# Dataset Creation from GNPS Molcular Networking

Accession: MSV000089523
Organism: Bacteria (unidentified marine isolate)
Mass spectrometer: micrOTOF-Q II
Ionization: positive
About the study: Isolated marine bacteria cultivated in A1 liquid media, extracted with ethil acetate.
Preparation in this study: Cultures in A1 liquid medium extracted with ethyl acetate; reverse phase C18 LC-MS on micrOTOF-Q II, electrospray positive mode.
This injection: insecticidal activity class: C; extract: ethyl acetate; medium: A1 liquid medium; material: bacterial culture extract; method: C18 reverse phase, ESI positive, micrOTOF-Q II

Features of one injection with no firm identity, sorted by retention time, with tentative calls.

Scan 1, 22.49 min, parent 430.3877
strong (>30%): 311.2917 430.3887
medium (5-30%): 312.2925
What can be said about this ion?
Tentatively bis(2-hydroxyethyl)-methyl-(2-octadecanoyloxyethyl)azanium, CCCCCCCCCCCCCCCCCC(=O)OCC[N+](C)(CCO)CCO or a related isomer (C25H52NO4, [M]+). (p = 0.62).
Ranked candidates: bis(2-hydroxyethyl)-methyl-(2-octadecanoyloxyethyl)azanium, CCCCCCCCCCCCCCCCCC(=O)OCC[N+](C)(CCO)CCO as [M]+ 0.62; 2-(2-prop-2-enoxyethoxy)ethyl octadecanoate, C=CCOCCOCCOC(=O)CCCCCCCCCCCCCCCCC as [M+NH4]+ 0.04; 2-[2-[2-(methylamino)ethoxy]ethoxy]ethyl octadecanoate, CCCCCCCCCCCCCCCCCC(=O)OCCOCCOCCNC as [M+H]+ 0.03; something else 0.31

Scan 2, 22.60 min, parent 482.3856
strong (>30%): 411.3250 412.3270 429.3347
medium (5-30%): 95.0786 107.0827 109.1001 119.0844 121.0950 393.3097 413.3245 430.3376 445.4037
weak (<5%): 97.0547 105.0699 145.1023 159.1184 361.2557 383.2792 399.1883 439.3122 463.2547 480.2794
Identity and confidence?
Ranked ion formulas (unconfirmed): C28H52NO5+, score 0.66. Under C28H52NO5+: fragment formulas: 429.3347 C28H45O3+, 413.3245 C24H45O5+, 411.3250 C28H43O2+, 119.0844 C9H11+.

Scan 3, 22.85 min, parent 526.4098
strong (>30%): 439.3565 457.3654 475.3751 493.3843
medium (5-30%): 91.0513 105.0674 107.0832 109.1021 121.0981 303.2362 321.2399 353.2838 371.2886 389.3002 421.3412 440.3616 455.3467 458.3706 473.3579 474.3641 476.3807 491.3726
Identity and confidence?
Peaks explained: 491.3726 C30H51O5+, 473.3579 C30H49O4+, 321.2399 C20H33O3+, 107.0832 C8H11+. Tentative composition C30H56NO6+.

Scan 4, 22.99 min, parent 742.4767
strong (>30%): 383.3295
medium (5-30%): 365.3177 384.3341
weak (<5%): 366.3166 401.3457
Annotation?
Assigned ions: 383.3295 C27H43O+, 366.3166 C26H40N+, 365.3177 C27H41+. C39H68NO12+; most likely C39H64O12 as [M+NH4]+. No structure assigned. Likely class: Steroids and steroid derivatives. (p = 0.83).
Ranked candidates for C39H64O12 [M+NH4]+: 1-Hydroxyvitamin D3 cellobioside, C=C1C(=CC=C2CCCC3(C)C2CCC3C(C)CCCC(C)C)CC(OC2OC(CO)C(OC3OC(CO)C(O)C(O)C3O)C(O)C2O)CC1O 0.24; something else 0.76

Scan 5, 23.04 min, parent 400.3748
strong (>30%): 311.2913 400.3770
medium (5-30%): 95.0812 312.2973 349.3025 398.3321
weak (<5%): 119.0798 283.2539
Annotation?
Tentative composition C24H50NO3+. A better scan would help confirm this. (p = 0.66)

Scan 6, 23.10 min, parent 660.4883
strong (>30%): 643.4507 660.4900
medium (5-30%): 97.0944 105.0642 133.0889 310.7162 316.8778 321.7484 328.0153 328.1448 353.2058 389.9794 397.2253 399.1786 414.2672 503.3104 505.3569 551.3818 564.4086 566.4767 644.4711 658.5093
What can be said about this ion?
Tentative composition C32H70NO12+. A better scan would help confirm this.

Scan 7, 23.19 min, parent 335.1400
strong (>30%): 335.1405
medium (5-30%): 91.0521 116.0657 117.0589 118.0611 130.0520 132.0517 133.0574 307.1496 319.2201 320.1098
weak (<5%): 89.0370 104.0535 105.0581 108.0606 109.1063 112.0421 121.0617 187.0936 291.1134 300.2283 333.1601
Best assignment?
Tentative composition C20H19N2O3+. A better scan would help confirm this.

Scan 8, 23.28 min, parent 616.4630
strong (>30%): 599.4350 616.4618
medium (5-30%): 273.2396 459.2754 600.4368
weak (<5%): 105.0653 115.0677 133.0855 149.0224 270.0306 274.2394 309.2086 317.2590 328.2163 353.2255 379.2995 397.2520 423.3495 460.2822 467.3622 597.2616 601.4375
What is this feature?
C30H66NO11+; most likely C30H62O11 as [M+NH4]+. No structure assigned. Likely class: Organooxygen compounds. A better scan would help confirm this. (p = 0.89).
Ranked candidates for C30H62O11 [M+NH4]+: CCCCCCCCCCOCCOCCOCCOCCOCCOCCOCCOCCOCCOCCO 0.43; something else 0.57

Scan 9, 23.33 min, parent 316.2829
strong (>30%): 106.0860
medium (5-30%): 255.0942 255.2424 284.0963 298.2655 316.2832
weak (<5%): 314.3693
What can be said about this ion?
Tentative composition C18H38NO3+. A better scan would help confirm this. (p = 0.89)

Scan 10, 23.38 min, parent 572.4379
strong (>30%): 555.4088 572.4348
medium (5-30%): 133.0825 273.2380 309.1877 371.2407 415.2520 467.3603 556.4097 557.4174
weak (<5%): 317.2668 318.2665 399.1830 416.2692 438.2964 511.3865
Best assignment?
Main product ions: 555.4088 C28H59O10+, 415.2520 C18H39O10+. C28H62NO10+; most likely C28H58O10 as [M+NH4]+. No structure assigned. (p = 0.83).
Ranked candidates for C28H58O10 [M+NH4]+: CCCCCCCCCCOCCOCCOCCOCCOCCOCCOCCOCCOCCO 0.49; CC(C)CCCCCCCOCCOCCOCCOCCOCCOCCOCCOCCOCCO 0.04; something else 0.47

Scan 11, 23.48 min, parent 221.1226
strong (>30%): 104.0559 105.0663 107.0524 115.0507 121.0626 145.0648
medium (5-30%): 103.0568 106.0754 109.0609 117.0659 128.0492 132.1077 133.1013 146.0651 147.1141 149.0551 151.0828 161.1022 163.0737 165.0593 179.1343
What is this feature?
Losses from the precursor: C4H8 to 165.0593, C2H4O2 to 161.1022.

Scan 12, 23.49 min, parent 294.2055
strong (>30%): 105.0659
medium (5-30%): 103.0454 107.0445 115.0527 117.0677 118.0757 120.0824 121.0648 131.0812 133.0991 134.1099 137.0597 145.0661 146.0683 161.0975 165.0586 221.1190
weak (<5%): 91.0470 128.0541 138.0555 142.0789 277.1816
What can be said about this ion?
The ion is C17H28NO3+.

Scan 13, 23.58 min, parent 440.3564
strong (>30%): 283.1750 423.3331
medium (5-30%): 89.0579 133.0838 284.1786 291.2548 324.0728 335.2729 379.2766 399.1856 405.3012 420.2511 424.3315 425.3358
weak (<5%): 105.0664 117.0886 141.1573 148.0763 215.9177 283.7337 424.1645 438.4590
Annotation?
Tentative composition C22H50NO7+. A better scan would help confirm this. (p = 0.71).
Ranked candidates for C22H46O7 [M+NH4]+: CCCCCCCCCCOCCOCCOCCOCCOCCOCCO 0.38; CC(C)CCCCCCCOCCOCCOCCOCCOCCOCCO 0.03; something else 0.59

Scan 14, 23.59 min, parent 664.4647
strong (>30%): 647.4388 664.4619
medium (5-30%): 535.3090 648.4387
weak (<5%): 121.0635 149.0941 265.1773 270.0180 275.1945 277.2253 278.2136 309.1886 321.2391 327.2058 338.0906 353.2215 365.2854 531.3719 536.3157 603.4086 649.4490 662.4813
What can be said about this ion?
C34H66NO11+; most likely C34H62O11 as [M+NH4]+. No structure assigned. A better scan would help confirm this. (p = 0.82).
Ranked candidates for C34H62O11 [M+NH4]+: Oxtoxynol-10, CC(C)(C)CC(C)(C)c1ccc(OCCOCCOCCOCCOCCOCCOCCOCCOCCOCCO)cc1 0.39; CCCCCC(C)(C)c1ccc(OCCOCCOCCOCCOCCOCCOCCOCCOCCOCCO)cc1 0.06; CCCCCCCCc1ccc(OCCOCCOCCOCCOCCOCCOCCOCCOCCOCCO)cc1 0.04; CCCCCCCCc1ccccc1OCCOCCOCCOCCOCCOCCOCCOCCOCCOCCO 0.03; something else 0.48

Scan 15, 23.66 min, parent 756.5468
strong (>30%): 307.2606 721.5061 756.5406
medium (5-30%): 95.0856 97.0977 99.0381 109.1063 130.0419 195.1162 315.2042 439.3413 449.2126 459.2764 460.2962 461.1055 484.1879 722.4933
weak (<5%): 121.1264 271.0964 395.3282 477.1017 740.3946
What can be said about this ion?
Losses from the precursor: H2O + NH3 to 721.5061. Small ions: 95.0856 C7H11+.
